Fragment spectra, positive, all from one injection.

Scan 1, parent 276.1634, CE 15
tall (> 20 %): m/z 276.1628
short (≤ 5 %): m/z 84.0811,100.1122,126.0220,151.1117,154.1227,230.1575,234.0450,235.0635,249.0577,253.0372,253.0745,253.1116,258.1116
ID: Composition C13H26NO3S+; not identified further. This scan alone may not settle the call.

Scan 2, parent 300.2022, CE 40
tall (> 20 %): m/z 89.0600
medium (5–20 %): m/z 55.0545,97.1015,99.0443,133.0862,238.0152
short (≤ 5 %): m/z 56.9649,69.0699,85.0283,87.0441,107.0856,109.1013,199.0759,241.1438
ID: [M+NH4]+ of C12H26O7, probably Hexaethylene glycol, OCCOCCOCCOCCOCCOCCO.
Chance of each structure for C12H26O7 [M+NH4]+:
- Hexaethylene glycol, OCCOCCOCCOCCOCCOCCO 84%
- none of these 16%
Peak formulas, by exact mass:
- m/z 133.0862 C6H13O3+ (loss of C6H17NO4)
- m/z 99.0443 C5H7O2+
- m/z 97.1015 C7H13+
- m/z 89.0600 C4H9O2+
- m/z 55.0545 C4H7+

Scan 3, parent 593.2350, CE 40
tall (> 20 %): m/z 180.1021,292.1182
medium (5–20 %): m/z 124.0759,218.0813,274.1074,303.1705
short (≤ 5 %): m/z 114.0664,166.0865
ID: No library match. Candidate ion formulas, none certain: C28H37N2O12+ (96% of fragment height). Low-mass fragments fit 124.0759 C7H10NO+.

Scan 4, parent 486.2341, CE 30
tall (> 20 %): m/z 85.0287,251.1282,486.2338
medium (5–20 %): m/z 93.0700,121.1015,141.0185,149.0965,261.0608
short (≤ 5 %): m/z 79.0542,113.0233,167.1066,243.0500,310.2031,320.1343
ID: Tentative composition C23H36NO10+.
Peak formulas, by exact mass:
- m/z 486.2338 precursor
- m/z 261.0608 C10H13O8+
- m/z 251.1282 C14H19O4+
- m/z 149.0965 C10H13O+
- m/z 141.0185 C6H5O4+
- m/z 121.1015 C9H13+
- m/z 93.0700 C7H9+
- m/z 85.0287 C4H5O2+

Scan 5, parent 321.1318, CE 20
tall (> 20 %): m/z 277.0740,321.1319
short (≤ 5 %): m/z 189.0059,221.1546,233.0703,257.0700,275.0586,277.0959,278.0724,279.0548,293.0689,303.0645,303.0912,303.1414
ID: Tentative composition C12H26KO7+. Another ion of the same compound would help confirm this.

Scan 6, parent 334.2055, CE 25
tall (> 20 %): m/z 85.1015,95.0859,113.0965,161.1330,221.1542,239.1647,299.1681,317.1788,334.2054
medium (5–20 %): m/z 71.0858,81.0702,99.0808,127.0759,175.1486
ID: Tentative composition C16H32NO4S+.
Peak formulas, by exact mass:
- m/z 334.2054 precursor
- m/z 317.1788 C16H29O4S+ (loss of NH3)
- m/z 299.1681 C16H27O3S+ (loss of H2O + NH3)
- m/z 239.1647 C14H23O3+ (loss of C2H9NOS)
- m/z 221.1542 C14H21O2+ (loss of C2H11NO2S)
- m/z 175.1486 C13H19+ (loss of C3H13NO4S)
- m/z 161.1330 C12H17+ (loss of C4H15NO4S)
- m/z 127.0759 C7H11O2+
- m/z 113.0965 C7H13O+
- m/z 99.0808 C6H11O+
- m/z 95.0859 C7H11+
- m/z 85.1015 C6H13+
- m/z 81.0702 C6H9+
- m/z 71.0858 C5H11+

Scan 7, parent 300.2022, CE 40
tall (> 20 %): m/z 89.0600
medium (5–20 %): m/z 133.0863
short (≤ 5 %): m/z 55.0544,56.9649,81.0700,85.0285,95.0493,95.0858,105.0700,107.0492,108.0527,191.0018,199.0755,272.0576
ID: [M+NH4]+ of C12H26O7, probably Hexaethylene glycol, OCCOCCOCCOCCOCCOCCO. Likely class: Organooxygen compounds.
Chance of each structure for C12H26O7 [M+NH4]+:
- Hexaethylene glycol, OCCOCCOCCOCCOCCOCCO 85%
- none of these 15%
Peak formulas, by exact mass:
- m/z 133.0863 C6H13O3+ (loss of C6H17NO4)
- m/z 107.0492 C7H7O+ (loss of C5H23NO6)
- m/z 89.0600 C4H9O2+

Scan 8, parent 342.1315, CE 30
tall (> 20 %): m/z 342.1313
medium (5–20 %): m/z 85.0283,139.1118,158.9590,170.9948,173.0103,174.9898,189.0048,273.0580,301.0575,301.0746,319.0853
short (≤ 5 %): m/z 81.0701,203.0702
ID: Tentative composition C17H21NNaO5+. Another ion of the same compound would help confirm this.

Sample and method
Organism listed for the study: Homo sapiens
Title: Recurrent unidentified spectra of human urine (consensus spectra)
